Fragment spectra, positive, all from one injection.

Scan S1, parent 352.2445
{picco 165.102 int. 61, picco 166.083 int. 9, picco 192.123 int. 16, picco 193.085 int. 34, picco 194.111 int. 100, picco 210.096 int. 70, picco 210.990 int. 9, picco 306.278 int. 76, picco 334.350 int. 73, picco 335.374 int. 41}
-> Tentative composition C18H35NNaO4+. A better scan would help confirm this. Much of the strong signal is not assigned to this ion. Observed at 1077 s.

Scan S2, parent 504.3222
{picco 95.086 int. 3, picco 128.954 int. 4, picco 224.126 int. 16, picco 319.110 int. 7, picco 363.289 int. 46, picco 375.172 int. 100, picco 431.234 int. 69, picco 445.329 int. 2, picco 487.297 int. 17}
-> [M+NH4]+ of C29H43O4P; best candidate, uncertain: CC(C)(C)c1cc2c(c(C(C)(C)C)c1)OP(=O)(O)Oc1c(cc(C(C)(C)C)cc1C(C)(C)C)C2. A better scan would help confirm this. Observed at 1052 s.
Annotated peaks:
  487.297 C29H44O4P+
  431.234 C25H36O4P+
  375.172 C21H28O4P+
  319.110 C17H20O4P+
Possible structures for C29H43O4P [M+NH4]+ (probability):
  CC(C)(C)c1cc2c(c(C(C)(C)C)c1)OP(=O)(O)Oc1c(cc(C(C)(C)C)cc1C(C)(C)C)C2 (57%)
  other (43%)

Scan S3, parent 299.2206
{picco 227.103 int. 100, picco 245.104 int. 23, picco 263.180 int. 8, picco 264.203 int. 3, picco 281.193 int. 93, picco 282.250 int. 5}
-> The ion is C17H31O4+. A better scan would help confirm this. Much of the strong signal is not assigned to this ion. Observed at 1071 s.

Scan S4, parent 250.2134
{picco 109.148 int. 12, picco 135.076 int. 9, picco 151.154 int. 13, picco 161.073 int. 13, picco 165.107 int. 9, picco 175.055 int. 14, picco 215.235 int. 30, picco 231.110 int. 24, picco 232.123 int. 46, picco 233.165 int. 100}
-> Tentative composition C14H29NNaO+. This ion alone may not settle the call. Much of the strong signal is not assigned to this ion. Observed at 1061 s.

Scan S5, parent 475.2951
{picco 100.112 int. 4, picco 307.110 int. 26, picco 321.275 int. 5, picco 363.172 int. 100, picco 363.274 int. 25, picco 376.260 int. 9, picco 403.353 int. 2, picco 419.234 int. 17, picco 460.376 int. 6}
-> [M+H]+ of C28H43O4P; best candidate, uncertain: bis(2,4-ditert-butylphenyl) hydrogen phosphate, CC(C)(C)c1ccc(OP(=O)(O)Oc2ccc(C(C)(C)C)cc2C(C)(C)C)c(C(C)(C)C)c1. Likely class: Organic phosphoric acids and derivatives. A better scan would help confirm this. Observed at 1139 s.
Annotated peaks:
  419.234 C24H36O4P+
  363.172 C20H28O4P+
  307.110 C16H20O4P+
Possible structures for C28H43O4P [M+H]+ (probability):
  bis(2,4-ditert-butylphenyl) hydrogen phosphate, CC(C)(C)c1ccc(OP(=O)(O)Oc2ccc(C(C)(C)C)cc2C(C)(C)C)c(C(C)(C)C)c1 (53%)
  other (47%)

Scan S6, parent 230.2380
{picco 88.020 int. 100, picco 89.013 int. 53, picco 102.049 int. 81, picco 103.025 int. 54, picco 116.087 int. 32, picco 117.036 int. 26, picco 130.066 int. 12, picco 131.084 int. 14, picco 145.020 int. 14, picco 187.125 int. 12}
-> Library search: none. Formula: undetermined. Observed at 1090 s.

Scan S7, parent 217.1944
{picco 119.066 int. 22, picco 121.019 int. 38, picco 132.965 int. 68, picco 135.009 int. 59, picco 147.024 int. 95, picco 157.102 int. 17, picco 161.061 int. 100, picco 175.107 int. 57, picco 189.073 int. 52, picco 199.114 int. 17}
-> The ion is C16H25+. A better scan would help confirm this. Much of the strong signal is not assigned to this ion. Observed at 1070 s.

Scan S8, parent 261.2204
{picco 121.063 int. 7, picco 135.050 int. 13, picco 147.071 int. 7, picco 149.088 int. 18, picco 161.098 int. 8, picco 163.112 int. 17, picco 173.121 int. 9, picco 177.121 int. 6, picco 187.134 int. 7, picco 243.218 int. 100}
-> The ion is C18H29O+. A better scan would help confirm this. Much of the strong signal is not assigned to this ion. Observed at 1083 s.

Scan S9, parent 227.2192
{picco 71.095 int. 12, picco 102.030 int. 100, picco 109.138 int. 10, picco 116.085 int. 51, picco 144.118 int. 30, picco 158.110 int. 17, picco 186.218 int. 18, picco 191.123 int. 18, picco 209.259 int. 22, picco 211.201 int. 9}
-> Tentative composition C14H28NO+. The selected precursor is its M+1 isotope peak. Observed at 1059 s.

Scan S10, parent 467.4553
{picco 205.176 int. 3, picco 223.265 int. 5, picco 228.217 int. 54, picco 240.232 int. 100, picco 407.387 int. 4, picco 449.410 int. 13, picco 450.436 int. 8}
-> Tentative composition C29H59N2O2+. Observed at 1065 s.
Annotated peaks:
  240.232 C15H30NO+

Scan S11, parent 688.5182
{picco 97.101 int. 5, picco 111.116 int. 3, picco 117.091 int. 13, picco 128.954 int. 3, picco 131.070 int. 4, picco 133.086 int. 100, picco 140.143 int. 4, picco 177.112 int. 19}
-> Tentatively CCCCCCCCCCCCOCCOCCOCCOCCOCCOCCOCCOCCOCCOCCOCCO or a related isomer (C34H70O12, [M+NH4]+). Likely class: Organooxygen compounds. Observed at 1047 s.
Annotated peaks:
  177.112 C8H17O4+
  133.086 C6H13O3+
  117.091 C6H13O2+
  97.101 C7H13+
Possible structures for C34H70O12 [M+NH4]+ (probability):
  CCCCCCCCCCCCOCCOCCOCCOCCOCCOCCOCCOCCOCCOCCOCCO (67%)
  other (33%)

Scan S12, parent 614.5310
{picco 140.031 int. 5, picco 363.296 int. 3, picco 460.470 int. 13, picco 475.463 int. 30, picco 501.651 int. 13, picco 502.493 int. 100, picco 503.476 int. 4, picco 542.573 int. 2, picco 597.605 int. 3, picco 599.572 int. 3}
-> Reads as inorganic or metal-containing ion. A better scan would help confirm this. Observed at 1114 s.

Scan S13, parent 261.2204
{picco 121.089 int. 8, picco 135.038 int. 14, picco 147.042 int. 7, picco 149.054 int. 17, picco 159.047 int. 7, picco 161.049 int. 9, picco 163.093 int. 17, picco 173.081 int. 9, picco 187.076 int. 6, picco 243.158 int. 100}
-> The ion is C18H29O+. A better scan would help confirm this. Much of the strong signal is not assigned to this ion. Observed at 1145 s.

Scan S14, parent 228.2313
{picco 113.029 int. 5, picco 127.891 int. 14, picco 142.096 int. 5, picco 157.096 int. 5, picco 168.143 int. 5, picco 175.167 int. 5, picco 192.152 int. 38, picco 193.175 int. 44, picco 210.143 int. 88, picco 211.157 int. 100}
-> Tentative composition C14H30NO+. Much of the strong signal is not assigned to this ion. Observed at 1047 s.

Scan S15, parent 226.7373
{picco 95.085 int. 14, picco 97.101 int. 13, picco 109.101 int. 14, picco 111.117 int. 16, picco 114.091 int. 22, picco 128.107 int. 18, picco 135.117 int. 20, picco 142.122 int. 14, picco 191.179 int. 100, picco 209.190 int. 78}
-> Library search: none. Formula: undetermined. Observed at 1128 s.

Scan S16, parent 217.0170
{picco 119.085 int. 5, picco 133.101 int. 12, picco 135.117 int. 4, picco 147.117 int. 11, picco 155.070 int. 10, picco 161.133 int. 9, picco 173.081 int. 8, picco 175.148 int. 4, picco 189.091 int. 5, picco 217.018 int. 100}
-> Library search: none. Formula: undetermined. Observed at 1143 s.

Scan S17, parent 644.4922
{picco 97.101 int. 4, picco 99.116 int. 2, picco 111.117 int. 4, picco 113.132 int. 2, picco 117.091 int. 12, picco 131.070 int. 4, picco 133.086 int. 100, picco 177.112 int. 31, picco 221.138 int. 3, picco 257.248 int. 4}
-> Tentatively CCCCCCCCCCCCOCCOCCOCCOCCOCCOCCOCCOCCOCCOCCO or a related isomer (C32H66O11, [M+NH4]+). Likely class: Organooxygen compounds. Observed at 1053 s.
Annotated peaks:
  257.248 C16H33O2+
  177.112 C8H17O4+
  133.086 C6H13O3+
  117.091 C6H13O2+
  97.101 C7H13+
Possible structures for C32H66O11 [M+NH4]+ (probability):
  CCCCCCCCCCCCOCCOCCOCCOCCOCCOCCOCCOCCOCCOCCO (70%)
  other (30%)

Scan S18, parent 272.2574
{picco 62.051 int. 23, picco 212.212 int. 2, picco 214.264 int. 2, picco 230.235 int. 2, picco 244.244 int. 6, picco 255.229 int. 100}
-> The ion is C16H34NO2+. Observed at 1081 s.

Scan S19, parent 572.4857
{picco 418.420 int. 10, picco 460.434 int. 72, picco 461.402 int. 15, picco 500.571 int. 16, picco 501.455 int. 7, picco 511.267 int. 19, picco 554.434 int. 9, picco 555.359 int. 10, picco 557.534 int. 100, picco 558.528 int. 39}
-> Tentative composition C33H66NO6+. Much of the strong signal is not assigned to this ion. Observed at 1074 s.

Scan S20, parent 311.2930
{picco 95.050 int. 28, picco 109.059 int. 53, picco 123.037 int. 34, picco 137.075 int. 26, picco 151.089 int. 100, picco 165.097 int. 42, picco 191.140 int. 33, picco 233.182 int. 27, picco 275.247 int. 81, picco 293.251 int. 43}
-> Tentative composition C20H39O2+. Much of the strong signal is not assigned to this ion. Observed at 1115 s.

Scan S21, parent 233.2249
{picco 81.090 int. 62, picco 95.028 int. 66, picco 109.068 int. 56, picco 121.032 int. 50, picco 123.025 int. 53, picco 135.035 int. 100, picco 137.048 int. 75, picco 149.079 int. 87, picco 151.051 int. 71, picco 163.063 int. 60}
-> Tentative composition C17H29+. A better scan would help confirm this. Much of the strong signal is not assigned to this ion. Observed at 1119 s.

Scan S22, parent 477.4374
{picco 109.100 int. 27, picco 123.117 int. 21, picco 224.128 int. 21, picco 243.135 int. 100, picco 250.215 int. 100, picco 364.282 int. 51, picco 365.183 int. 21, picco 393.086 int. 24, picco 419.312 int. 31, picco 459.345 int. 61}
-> Tentative composition C28H58N2NaO2+. This ion alone may not settle the call. Observed at 1091 s.

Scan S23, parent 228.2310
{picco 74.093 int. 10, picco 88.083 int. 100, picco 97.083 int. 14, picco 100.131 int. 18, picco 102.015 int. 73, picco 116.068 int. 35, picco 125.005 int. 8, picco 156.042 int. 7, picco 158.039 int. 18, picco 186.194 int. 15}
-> Tentative composition C14H30NO+. A better scan would help confirm this. Much of the strong signal is not assigned to this ion. Observed at 1112 s.

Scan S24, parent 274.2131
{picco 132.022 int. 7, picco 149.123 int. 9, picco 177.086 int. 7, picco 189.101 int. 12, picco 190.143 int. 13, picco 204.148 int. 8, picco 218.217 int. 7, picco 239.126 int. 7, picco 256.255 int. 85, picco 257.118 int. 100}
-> The ion is C16H29NNaO+. This ion alone may not settle the call. Much of the strong signal is not assigned to this ion. Observed at 1068 s.

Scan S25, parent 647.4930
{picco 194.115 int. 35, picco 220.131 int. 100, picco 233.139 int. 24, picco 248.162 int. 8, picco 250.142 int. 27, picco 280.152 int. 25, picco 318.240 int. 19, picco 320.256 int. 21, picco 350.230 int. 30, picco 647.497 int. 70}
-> C36H68N2NaO6+; most likely C36H68N2O6 as [M+Na]+. No structure assigned. Observed at 1107 s.
Annotated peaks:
  647.497 C36H68N2NaO6+ precursor
  350.230 C18H33NNaO4+
  320.256 C18H35NNaO2+
  318.240 C18H33NNaO2+
  280.152 C13H23NNaO4+
  250.142 C12H21NNaO3+
  248.162 C13H23NNaO2+
  233.139 C11H21O5+
  220.131 C11H19NNaO2+
  194.115 C9H17NNaO2+

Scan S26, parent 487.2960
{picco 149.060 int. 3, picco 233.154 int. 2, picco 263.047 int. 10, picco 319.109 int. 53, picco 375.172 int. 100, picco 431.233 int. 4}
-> [M+H]+ of C29H43O4P; best candidate, uncertain: CC(C)(C)c1cc2c(c(C(C)(C)C)c1)OP(=O)(O)Oc1c(cc(C(C)(C)C)cc1C(C)(C)C)C2. Likely class: Organic phosphoric acids and derivatives. Observed at 1056 s.
Annotated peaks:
  375.172 C21H28O4P+
  319.109 C17H20O4P+
  263.047 C13H12O4P+
Possible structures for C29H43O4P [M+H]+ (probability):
  CC(C)(C)c1cc2c(c(C(C)(C)C)c1)OP(=O)(O)Oc1c(cc(C(C)(C)C)cc1C(C)(C)C)C2 (54%)
  CC(C)(C)c1ccc2c(C(C)(C)C)c1Cc1c(C(C)(C)C)ccc(c1C(C)(C)C)OP(=O)(O)O2 (4%)
  COP1(=O)Oc2c(cc(C(C)(C)C)cc2C(C)(C)C)-c2cc(C(C)(C)C)cc(C(C)(C)C)c2O1 (4%)
  CC(C)(C)c1cc2c(c(C(C)(C)C)c1)Cc1c(cc(C(C)(C)C)cc1C(C)(C)C)OP(=O)(O)O2 (4%)
  other (34%)

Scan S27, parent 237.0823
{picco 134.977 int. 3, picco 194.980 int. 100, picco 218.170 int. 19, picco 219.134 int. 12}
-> Likely calcium adduct ion: CaC8H21O3S+. A better scan would help confirm this. Observed at 1044 s.

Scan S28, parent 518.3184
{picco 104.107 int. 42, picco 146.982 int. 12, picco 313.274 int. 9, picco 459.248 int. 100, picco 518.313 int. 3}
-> Likely the lipid LPC 16:0 (C24H50NO7P, [M+Na]+). Observed at 1134 s.
Annotated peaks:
  459.248 C21H41NaO7P+
  313.274 C19H37O3+
  146.982 C2H5NaO4P+
  104.107 C5H14NO+

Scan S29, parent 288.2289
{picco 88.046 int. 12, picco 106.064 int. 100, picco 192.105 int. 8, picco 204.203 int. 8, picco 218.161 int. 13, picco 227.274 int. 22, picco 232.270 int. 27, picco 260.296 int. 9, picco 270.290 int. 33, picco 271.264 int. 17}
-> The ion is C17H31NNaO+. This ion alone may not settle the call. Much of the strong signal is not assigned to this ion. Observed at 1133 s.

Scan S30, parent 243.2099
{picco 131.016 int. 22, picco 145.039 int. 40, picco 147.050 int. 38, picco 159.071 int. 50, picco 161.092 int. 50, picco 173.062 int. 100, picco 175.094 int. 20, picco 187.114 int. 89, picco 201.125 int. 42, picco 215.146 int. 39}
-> Tentative composition C18H27+. This ion alone may not settle the call. Much of the strong signal is not assigned to this ion. Observed at 1084 s.

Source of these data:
Organism or sample type: Homo sapiens
MS platform: LTQ Orbitrap Velos
Study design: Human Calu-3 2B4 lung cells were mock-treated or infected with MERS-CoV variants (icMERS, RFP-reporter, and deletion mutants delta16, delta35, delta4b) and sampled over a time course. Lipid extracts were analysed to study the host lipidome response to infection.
Treatment: MERS-CoV expressing RFP infection
Time: 18 hours
Material: Calu-3 2B4 cells
Method: lipidomics, positive mode
Project: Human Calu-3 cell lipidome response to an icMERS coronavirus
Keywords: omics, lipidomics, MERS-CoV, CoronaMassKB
